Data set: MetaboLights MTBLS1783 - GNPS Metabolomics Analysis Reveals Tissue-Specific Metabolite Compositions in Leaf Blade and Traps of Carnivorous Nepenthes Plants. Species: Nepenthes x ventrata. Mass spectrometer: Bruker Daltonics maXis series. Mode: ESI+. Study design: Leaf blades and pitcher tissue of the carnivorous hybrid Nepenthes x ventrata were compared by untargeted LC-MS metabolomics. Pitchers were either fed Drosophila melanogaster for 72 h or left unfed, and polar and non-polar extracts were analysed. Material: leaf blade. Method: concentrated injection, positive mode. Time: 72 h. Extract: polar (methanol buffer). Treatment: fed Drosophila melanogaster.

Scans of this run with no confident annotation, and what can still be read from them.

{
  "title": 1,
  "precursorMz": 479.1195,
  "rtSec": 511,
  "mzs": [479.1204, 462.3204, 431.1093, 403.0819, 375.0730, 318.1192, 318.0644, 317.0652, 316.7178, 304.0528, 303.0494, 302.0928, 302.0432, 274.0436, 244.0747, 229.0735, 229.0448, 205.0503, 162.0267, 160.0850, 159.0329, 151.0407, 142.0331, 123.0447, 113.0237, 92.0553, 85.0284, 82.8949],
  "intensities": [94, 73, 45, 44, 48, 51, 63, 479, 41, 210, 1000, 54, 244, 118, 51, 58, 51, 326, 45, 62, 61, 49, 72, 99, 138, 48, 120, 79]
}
Low-mass fragments fit 113.0237 C5H5O3+, 85.0284 C4H5O2+. No confident formula. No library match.

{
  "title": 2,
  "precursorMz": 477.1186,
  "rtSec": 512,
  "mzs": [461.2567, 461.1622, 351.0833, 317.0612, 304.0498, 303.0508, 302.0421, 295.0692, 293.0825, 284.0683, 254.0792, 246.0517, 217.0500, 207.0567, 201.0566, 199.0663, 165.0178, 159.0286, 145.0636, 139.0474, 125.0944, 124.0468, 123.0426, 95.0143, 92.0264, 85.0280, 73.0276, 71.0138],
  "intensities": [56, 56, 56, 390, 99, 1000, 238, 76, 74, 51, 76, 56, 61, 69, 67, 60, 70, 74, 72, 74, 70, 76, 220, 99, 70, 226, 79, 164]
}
Low-mass fragments fit 159.0286 C6H7O5+, 85.0280 C4H5O2+, 73.0276 C3H5O2+. No confident formula. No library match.

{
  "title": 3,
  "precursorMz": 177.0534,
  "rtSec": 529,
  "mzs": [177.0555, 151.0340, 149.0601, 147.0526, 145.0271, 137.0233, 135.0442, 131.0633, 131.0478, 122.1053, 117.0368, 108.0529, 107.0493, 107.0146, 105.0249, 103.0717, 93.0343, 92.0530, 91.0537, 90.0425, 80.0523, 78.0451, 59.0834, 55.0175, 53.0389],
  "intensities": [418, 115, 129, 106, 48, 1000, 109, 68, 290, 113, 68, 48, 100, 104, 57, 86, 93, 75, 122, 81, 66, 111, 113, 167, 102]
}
The ion is C10H9O3+. This scan alone may not settle the call. Estimated probability 0.96.
Peaks: 177.0555 precursor | 149.0601 C9H9O2+ (CO lost) | 145.0271 C9H5O2+ (CH4O lost) | 137.0233 C7H5O3+ (C3H4 lost) | 135.0442 C8H7O2+ (C2H2O lost) | 107.0493 C7H7O+ (C3H2O2 lost) | 91.0537 C7H7+ (C3H2O3 lost) | 55.0175 C3H3O+ | 53.0389 C4H5+

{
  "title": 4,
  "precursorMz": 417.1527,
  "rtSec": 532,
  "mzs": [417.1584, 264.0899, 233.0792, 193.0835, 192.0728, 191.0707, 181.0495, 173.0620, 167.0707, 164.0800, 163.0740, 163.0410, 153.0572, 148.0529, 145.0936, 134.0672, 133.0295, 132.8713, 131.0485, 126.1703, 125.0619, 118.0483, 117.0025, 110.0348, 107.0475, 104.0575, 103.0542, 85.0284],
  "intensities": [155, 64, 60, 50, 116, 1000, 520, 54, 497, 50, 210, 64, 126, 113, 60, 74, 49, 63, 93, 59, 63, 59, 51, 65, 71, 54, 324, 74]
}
Tentative composition C22H25O8+. Estimated probability 0.84.
Peaks: 417.1584 precursor | 191.0707 C11H11O3+ | 181.0495 C9H9O4+ | 167.0707 C9H11O3+ | 163.0740 C10H11O2+ | 131.0485 C9H7O+ | 103.0542 C8H7+ | 85.0284 C4H5O2+

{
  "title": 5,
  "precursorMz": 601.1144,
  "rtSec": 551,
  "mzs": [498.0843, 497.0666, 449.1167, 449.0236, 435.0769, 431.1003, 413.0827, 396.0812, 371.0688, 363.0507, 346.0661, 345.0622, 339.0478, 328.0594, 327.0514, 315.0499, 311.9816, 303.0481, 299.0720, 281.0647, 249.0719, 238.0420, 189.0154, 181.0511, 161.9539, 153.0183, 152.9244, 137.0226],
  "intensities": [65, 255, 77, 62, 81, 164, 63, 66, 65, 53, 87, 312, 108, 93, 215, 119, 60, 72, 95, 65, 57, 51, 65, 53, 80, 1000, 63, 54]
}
Tentative composition C28H25O15+. Estimated probability 0.58.
Peaks: 435.0769 C16H19O14+ | 339.0478 C18H11O7+ | 315.0499 C16H11O7+ | 303.0481 C15H11O7+ | 281.0647 C13H13O7+ | 153.0183 C7H5O4+ | 137.0226 C7H5O3+

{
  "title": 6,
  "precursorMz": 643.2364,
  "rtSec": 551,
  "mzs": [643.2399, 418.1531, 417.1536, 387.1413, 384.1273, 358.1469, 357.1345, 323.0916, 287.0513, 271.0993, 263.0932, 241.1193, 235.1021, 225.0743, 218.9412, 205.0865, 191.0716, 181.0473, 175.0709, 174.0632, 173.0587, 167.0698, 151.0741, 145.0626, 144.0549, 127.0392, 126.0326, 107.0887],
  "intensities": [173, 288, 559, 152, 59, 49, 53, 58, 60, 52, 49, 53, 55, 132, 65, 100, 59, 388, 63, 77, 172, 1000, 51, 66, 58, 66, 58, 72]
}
Ion C33H39O13+, likely [M+H]+ of C33H38O13; structure open. Likely class: Furanoid lignans. Estimated probability 0.81.
Peaks: 643.2399 precursor | 417.1536 C22H25O8+ | 323.0916 C19H15O5+ | 225.0743 C11H13O5+ | 173.0587 C11H9O2+ | 167.0698 C9H11O3+ | 151.0741 C9H11O2+ | 127.0392 C6H7O3+

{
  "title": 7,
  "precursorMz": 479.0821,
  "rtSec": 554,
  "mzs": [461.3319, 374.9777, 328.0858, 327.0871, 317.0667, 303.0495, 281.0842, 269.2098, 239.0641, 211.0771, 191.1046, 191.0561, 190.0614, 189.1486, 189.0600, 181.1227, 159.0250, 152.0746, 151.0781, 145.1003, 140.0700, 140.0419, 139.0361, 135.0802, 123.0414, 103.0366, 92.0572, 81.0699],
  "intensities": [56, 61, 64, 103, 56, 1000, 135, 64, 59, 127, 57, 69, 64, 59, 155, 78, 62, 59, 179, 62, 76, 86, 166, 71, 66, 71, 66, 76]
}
Tentative composition C21H19O13+. Likely class: Flavonoids. Estimated probability 0.69.
Ranked candidates for C21H18O13 [M+H]+: Quercetin-3-O-glucuronide, O=C(O)C1OC(Oc2c(-c3ccc(O)c(O)c3)oc3cc(O)cc(O)c3c2=O)C(O)C(O)C1O (0.34) | other (0.66)
Peaks: 303.0495 C15H11O7+ | 145.1003 C11H13+ | 135.0802 C9H11O+ | 81.0699 C6H9+

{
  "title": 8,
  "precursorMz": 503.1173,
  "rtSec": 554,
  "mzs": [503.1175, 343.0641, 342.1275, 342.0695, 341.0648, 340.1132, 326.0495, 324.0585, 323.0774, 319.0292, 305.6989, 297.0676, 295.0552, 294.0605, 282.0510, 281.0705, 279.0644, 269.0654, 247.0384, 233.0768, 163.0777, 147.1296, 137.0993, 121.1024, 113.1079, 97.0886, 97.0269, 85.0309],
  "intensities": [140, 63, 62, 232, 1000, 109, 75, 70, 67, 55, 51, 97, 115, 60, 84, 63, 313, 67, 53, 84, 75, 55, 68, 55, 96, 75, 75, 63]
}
Tentative composition C24H23O12+. This scan alone may not settle the call. Estimated probability 0.74.
Ranked candidates for C24H22O12 [M+H]+: O=C(O)C1=CC2=C(OC3OC(CO)C(O)C(O)C3O)C(c3ccc(O)cc3)Oc3cc(O)cc(c32)O1 (0.10) | Cc1cc2c(OC3OC(CO)C(O)C(O)C3O)c(-c3cc(O)c(O)c(O)c3)oc3cc(=O)cc(o1)c32 (0.09) | other (0.81)
Peaks: 503.1175 precursor | 343.0641 C14H15O10+ | 341.0648 C18H13O7+ | 319.0292 C11H11O11+ | 279.0644 C17H11O4+ | 269.0654 C12H13O7+

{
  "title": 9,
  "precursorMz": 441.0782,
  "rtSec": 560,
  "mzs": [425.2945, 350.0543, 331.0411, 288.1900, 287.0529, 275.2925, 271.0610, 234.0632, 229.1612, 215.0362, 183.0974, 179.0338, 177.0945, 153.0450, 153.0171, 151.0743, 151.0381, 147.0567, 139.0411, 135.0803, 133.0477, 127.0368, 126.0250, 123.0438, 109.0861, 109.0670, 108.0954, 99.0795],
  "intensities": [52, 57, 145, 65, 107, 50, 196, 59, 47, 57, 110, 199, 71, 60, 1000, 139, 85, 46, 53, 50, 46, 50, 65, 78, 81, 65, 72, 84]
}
Tentative composition C20H18NaO10+. Estimated probability 0.58.
Peaks: 331.0411 C14H12NaO8+ | 287.0529 C13H12NaO6+ | 179.0338 C9H7O4+ | 153.0171 C7H5O4+ | 151.0743 C9H11O2+ | 151.0381 C8H7O3+ | 135.0803 C9H11O+ | 127.0368 C4H8NaO3+ | 123.0438 C7H7O2+ | 99.0795 C6H11O+

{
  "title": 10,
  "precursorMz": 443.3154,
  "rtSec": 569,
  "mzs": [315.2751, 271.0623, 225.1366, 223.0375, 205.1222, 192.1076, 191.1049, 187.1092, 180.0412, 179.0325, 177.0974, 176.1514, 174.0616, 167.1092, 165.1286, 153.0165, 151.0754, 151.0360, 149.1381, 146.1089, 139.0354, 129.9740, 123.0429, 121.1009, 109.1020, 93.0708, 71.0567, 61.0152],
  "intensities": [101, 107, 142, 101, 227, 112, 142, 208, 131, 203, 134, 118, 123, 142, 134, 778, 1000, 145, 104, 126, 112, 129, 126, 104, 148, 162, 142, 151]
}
The ion is C28H43O4+. This scan alone may not settle the call. Much of the strong signal is not assigned to this ion.

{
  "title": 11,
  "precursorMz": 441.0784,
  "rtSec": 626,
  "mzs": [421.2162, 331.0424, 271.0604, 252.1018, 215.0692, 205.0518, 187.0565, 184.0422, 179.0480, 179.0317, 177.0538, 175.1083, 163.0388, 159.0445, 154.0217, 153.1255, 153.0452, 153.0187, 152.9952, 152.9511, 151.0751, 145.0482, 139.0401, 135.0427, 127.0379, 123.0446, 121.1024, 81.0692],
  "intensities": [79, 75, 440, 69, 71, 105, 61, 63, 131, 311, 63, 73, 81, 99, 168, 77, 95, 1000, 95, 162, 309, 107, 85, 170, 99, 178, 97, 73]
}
Tentative composition C20H18NaO10+. Estimated probability 0.69.
Peaks: 331.0424 C14H12NaO8+ | 271.0604 C15H11O5+ | 215.0692 C13H11O3+ | 179.0480 C13H7O+ | 179.0317 C7H8NaO4+ | 177.0538 C10H9O3+ | 163.0388 C9H7O3+ | 159.0445 C10H7O2+ | 153.0187 C7H5O4+ | 151.0751 C9H11O2+ | 145.0482 C6H9O4+ | 127.0379 C6H7O3+ | 123.0446 C7H7O2+ | 81.0692 C6H9+

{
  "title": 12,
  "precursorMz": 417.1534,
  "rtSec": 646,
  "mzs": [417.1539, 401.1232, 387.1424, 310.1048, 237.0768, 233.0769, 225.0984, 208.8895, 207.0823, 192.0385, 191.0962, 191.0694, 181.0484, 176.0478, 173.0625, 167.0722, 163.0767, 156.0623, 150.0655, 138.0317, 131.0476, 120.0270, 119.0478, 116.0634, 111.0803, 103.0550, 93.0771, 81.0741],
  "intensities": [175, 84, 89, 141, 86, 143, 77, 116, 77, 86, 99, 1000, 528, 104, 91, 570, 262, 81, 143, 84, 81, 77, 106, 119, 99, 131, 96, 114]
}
Low-mass fragments fit 111.0803 C7H11O+. No confident formula. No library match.

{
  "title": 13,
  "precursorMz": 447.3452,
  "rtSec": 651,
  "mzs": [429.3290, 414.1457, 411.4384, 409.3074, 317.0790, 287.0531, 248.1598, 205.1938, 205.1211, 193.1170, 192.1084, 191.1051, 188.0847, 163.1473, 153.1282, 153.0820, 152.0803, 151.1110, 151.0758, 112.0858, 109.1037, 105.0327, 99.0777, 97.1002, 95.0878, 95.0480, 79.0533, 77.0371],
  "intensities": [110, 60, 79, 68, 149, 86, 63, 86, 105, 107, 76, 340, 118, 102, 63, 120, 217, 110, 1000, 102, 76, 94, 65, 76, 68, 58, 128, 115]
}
Ion C28H47O4+, likely [M+H]+ of C28H46O4; structure open. Likely class: Prenol lipids. Estimated probability 0.83.
Ranked candidates for C28H46O4 [M+H]+: 13'-Carboxy-gamma-tocopherol, Cc1c(O)cc2c(c1C)OC(C)(CCCC(C)CCCC(C)CCCC(C)C(=O)O)CC2 (0.29) | COc1cc(C)c2c(c1)CCC(C)(CCCC(C)CCCC(C)CCCC(C)C(=O)O)O2 (0.03) | other (0.68)
Peaks: 205.1938 C15H25+ | 205.1211 C13H17O2+ | 163.1473 C12H19+ | 151.1110 C10H15O+ | 151.0758 C9H11O2+ | 105.0327 C7H5O+ | 97.1002 C7H13+ | 95.0480 C6H7O+ | 79.0533 C6H7+

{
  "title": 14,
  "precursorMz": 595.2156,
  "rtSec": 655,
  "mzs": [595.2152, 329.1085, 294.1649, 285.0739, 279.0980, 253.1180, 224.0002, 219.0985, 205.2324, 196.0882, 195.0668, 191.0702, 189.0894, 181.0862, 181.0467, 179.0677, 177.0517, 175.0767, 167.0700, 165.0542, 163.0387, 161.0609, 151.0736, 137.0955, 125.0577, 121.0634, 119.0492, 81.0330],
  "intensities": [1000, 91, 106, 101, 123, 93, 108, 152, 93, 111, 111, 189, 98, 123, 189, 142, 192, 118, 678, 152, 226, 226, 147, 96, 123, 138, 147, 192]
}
Low-mass fragments fit 137.0955 C9H13O+, 81.0330 C5H5O+. No confident formula. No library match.

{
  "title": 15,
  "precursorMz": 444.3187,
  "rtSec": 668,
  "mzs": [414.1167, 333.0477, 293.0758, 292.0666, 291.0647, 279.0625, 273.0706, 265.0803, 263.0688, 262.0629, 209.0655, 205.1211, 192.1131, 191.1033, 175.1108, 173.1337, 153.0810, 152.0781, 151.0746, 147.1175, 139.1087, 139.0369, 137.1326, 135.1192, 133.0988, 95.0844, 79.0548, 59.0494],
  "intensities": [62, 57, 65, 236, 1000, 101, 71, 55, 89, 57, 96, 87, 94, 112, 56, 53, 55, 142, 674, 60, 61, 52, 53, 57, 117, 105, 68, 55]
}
Tentative composition C28H43O4+. What was isolated is the M+1 isotope of that ion.
